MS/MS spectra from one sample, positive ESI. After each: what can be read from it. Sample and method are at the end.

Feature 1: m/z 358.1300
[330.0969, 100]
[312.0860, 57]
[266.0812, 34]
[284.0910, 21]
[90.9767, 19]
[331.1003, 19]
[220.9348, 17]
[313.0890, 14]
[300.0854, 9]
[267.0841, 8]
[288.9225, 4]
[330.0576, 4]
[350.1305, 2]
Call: Likely formula C19H19NO6 ([M+H]+, ion C19H20NO6+). Observed at 3.0 min.
Peak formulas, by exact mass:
  266.0812 C16H12NO3+ (C3H8O3 lost)
  284.0910 C16H14NO4+ (C3H6O2 lost)
  300.0854 C16H14NO5+ (C3H6O lost)
  312.0860 C17H14NO5+ (C2H6O lost)
  330.0969 C17H16NO6+ (C2H4 lost)
Structure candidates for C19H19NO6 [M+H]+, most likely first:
  CCOC(=O)c1cn2c(cc1=O)-c1cc3c(cc1CC2)OCC(O)CO3: 10%
  not listed: 90%

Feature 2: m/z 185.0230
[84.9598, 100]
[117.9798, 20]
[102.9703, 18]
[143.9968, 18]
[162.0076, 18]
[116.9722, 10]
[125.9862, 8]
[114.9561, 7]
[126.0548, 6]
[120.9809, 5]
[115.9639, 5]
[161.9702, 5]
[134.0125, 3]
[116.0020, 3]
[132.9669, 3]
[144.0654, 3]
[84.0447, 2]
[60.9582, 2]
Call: Reads as inorganic or metal-containing ion. Observed at 3.0 min.

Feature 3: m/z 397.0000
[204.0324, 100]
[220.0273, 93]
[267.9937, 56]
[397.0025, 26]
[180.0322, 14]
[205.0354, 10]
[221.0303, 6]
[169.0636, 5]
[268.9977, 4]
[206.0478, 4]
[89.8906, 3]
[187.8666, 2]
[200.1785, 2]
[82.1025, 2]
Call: Tentative formulas, best first: C11H13N2O10S2+ (score 0.08, explains 87%). Observed at 2.9 min.

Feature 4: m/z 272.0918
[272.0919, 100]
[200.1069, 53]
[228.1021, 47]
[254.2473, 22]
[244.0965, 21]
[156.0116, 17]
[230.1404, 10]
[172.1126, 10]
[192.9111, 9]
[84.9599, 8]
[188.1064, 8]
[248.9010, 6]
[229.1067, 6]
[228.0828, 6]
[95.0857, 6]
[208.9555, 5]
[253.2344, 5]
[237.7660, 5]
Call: Ion formula probably C15H14NO4+. Observed at 2.8 min.
Peak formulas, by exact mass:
  172.1126 C12H14N+ (C3O4 lost)
  188.1064 C12H14NO+ (C3O3 lost)
  200.1069 C13H14NO+ (C2O3 lost)
  228.1021 C14H14NO2+ (CO2 lost)
  244.0965 C14H14NO3+ (CO lost)
  272.0919 C15H14NO4+ precursor

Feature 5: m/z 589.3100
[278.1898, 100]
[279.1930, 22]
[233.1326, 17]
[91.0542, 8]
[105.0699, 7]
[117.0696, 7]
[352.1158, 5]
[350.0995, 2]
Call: Small ions: 117.0696 C9H9+, 105.0699 C8H9+, 91.0542 C7H7+. Observed at 3.0 min.

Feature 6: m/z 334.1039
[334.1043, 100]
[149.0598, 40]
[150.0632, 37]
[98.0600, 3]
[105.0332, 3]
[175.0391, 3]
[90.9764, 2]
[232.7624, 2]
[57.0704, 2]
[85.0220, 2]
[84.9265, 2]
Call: Likely formula C18H17NO4 ([M+Na]+, ion C18H17NNaO4+). This ion alone may not settle the call. Observed at 3.0 min.
Peak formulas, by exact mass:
  57.0704 C4H9+
  98.0600 C5H8NO+
  105.0332 C7H5O+
  149.0598 C9H9O2+
  175.0391 C10H7O3+
  334.1043 C18H17NNaO4+ precursor

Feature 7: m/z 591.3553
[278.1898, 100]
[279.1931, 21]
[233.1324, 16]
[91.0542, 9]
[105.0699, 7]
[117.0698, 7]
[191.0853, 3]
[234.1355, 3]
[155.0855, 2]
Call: Small ions: 117.0698 C9H9+, 105.0699 C8H9+, 91.0542 C7H7+. Observed at 2.9 min.

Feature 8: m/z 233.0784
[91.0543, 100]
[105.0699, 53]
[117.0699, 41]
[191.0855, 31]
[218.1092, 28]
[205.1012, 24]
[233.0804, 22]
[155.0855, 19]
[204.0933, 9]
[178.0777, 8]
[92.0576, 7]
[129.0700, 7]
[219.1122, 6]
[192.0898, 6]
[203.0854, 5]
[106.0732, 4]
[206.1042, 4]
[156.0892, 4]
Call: Ion formula probably C11H14NaO4+. Observed at 2.9 min.
Peak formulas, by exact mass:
  91.0543 C7H7+
  105.0699 C8H9+
  117.0699 C9H9+
  129.0700 C10H9+
  233.0804 C11H14NaO4+ precursor

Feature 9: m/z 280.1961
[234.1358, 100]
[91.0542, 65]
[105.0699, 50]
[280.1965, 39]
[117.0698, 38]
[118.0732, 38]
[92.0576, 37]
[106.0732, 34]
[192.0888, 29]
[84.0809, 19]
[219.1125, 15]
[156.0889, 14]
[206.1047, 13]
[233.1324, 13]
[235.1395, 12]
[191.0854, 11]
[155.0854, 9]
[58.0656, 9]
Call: Small ions: 58.0656 C3H8N+. Observed at 2.9 min.

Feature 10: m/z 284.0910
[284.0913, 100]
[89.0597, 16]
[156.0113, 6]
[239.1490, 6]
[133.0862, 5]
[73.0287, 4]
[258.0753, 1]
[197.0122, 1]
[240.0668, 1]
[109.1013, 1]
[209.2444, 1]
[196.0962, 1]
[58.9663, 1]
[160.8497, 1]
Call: Ion formula probably C16H14NO4+. This ion alone may not settle the call. Observed at 3.0 min.

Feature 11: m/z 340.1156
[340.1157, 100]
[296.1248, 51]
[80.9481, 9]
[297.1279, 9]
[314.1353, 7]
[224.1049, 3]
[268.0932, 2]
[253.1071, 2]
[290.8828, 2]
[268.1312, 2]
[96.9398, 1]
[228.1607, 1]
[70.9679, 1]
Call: Likely formula C17H19NO5 ([M+Na]+, ion C17H19NNaO5+). This ion alone may not settle the call. Observed at 2.9 min.
Peak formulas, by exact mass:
  224.1049 C13H15NNaO+
  296.1248 C16H19NNaO3+ (CO2 lost)
  340.1157 C17H19NNaO5+ precursor

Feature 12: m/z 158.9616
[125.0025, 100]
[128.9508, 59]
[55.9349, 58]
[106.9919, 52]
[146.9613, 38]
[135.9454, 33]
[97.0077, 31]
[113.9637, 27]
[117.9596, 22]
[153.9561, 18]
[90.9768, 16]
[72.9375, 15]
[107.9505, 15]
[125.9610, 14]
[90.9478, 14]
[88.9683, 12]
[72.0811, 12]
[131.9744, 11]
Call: Reads as inorganic or metal-containing ion. Observed at 2.8 min.

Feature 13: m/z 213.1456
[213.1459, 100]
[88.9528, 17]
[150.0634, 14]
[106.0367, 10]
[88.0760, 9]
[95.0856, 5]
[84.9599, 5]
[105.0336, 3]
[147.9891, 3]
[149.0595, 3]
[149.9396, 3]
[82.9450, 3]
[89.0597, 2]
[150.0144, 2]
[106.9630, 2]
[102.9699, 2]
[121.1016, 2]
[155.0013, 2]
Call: Ion formula probably C10H22NaO3+. This ion alone may not settle the call. Observed at 2.9 min.

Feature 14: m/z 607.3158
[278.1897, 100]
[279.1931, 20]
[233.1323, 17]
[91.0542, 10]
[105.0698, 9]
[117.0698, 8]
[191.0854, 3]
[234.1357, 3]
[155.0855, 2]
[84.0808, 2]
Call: Small ions: 117.0698 C9H9+, 105.0698 C8H9+, 91.0542 C7H7+. Observed at 2.9 min.

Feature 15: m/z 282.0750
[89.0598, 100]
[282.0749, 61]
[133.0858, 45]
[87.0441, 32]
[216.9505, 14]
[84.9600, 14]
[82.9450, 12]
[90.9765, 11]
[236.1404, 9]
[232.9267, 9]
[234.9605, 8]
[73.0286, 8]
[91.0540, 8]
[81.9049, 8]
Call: Small ions: 91.0540 C7H7+, 89.0598 C4H9O2+, 87.0441 C4H7O2+, 73.0286 C3H5O2+. Observed at 3.0 min.

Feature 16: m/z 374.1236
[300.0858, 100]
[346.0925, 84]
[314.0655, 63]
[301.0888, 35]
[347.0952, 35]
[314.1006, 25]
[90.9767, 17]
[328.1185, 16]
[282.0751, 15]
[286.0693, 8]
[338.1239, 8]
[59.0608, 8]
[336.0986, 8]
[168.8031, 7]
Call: Likely formula C19H19NO7 ([M+H]+, ion C19H20NO7+). Observed at 2.8 min.
Peak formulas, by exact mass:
  282.0751 C16H12NO4+ (C3H8O3 lost)
  286.0693 C15H12NO5+ (C4H8O2 lost)
  300.0858 C16H14NO5+ (C3H6O2 lost)
  314.0655 C16H12NO6+ (C3H8O lost)
  314.1006 C17H16NO5+ (C2H4O2 lost)
  328.1185 C18H18NO5+ (CH2O2 lost)
  346.0925 C17H16NO7+ (C2H4 lost)

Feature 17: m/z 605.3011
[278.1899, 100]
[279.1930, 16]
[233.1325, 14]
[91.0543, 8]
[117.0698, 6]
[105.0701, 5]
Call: Small ions: 117.0698 C9H9+, 91.0543 C7H7+. Observed at 3.0 min.

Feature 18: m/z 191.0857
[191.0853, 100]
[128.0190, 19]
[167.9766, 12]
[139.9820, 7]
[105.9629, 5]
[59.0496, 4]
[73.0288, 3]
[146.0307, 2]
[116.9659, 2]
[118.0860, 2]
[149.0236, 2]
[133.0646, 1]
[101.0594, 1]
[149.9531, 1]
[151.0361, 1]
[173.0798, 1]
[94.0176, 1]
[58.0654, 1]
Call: Ion formula probably C15H11+. Possibly formed in the source. Observed at 3.0 min.

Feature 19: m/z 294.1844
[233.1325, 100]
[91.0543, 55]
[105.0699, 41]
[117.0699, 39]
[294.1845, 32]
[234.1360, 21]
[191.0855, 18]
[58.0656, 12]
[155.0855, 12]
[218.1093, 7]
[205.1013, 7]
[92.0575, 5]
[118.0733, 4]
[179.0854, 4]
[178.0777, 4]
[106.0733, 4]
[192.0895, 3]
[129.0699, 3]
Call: [M+H]+ of C20H23NO, probably Amitriptylinoxide, C[N+](C)([O-])CCC=C1c2ccccc2CCc2ccccc21. Observed at 3.0 min.
Peak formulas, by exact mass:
  58.0656 C3H8N+ dimethyliminium
  91.0543 C7H7+ benzyl/tropylium
  105.0699 C8H9+
  117.0699 C9H9+
  155.0855 C12H11+
  179.0854 C14H11+
  191.0855 C15H11+
  205.1013 C16H13+ (C4H11NO lost)
  233.1325 C18H17+ (C2H7NO lost)
  294.1845 C20H24NO+ precursor
Structure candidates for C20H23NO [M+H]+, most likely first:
  Amitriptylinoxide, C[N+](C)([O-])CCC=C1c2ccccc2CCc2ccccc21: 83%
  not listed: 17%

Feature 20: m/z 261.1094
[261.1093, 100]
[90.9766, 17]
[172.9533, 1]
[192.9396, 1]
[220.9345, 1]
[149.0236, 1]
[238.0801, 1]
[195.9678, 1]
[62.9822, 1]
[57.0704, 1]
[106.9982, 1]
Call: Composition C13H18NaO4+; not identified further. This ion alone may not settle the call. Observed at 3.0 min.

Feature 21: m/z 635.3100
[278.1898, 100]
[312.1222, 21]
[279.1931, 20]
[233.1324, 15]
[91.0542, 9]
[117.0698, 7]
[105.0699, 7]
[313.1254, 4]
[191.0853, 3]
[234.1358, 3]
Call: Small ions: 117.0698 C9H9+, 105.0699 C8H9+, 91.0542 C7H7+. Observed at 2.9 min.

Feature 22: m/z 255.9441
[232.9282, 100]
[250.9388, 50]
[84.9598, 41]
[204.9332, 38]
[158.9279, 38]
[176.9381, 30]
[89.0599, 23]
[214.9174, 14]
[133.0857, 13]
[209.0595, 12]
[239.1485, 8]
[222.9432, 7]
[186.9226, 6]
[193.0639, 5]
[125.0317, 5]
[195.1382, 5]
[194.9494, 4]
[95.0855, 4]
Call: Reads as inorganic or metal-containing ion. Observed at 2.8 min.

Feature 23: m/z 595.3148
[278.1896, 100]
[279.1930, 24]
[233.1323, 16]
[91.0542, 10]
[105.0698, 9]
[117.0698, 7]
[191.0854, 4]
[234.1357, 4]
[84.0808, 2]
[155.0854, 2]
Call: Small ions: 117.0698 C9H9+, 105.0698 C8H9+, 91.0542 C7H7+. Observed at 2.9 min.

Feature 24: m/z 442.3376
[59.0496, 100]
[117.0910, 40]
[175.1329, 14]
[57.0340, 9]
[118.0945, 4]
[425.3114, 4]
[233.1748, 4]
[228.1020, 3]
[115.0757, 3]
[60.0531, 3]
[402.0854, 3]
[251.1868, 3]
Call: [M+NH4]+ of C21H44O8, probably PPG (7), CC(O)COC(C)COC(C)COC(C)COC(C)COC(C)COC(C)CO. Observed at 2.9 min.
Peak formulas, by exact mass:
  57.0340 C3H5O+
  59.0496 C3H7O+
  117.0910 C6H13O2+
  175.1329 C9H19O3+
Structure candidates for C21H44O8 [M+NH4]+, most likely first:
  PPG (7), CC(O)COC(C)COC(C)COC(C)COC(C)COC(C)COC(C)CO: 86%
  CC(O)COCC(C)OCC(C)OCC(C)OCC(C)OCC(C)OCC(C)O: 3%
  not listed: 11%

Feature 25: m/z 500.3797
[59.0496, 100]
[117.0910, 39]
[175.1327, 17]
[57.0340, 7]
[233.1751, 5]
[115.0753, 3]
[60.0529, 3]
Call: [M+NH4]+ of C24H50O9, probably PPG (8), CC(O)COC(C)COC(C)COC(C)COC(C)COC(C)COC(C)COC(C)CO. Likely class: Organooxygen compounds. Observed at 3.1 min.
Peak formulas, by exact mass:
  57.0340 C3H5O+
  59.0496 C3H7O+
  117.0910 C6H13O2+
  175.1327 C9H19O3+
  233.1751 C12H25O4+
Structure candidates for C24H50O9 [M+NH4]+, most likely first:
  PPG (8), CC(O)COC(C)COC(C)COC(C)COC(C)COC(C)COC(C)COC(C)CO: 72%
  CC(O)COC(C)COC(C)COC(C)COCC(C)OCC(C)OCC(C)OCC(C)O: 6%
  not listed: 22%

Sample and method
Organism or sample type: Homo sapiens
MS platform: Q Exactive
Run type: standard
Extract: ethanol-water (9:1)
Method: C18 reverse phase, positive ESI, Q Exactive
Tags: SEED, untargeted metabolomics, fecal
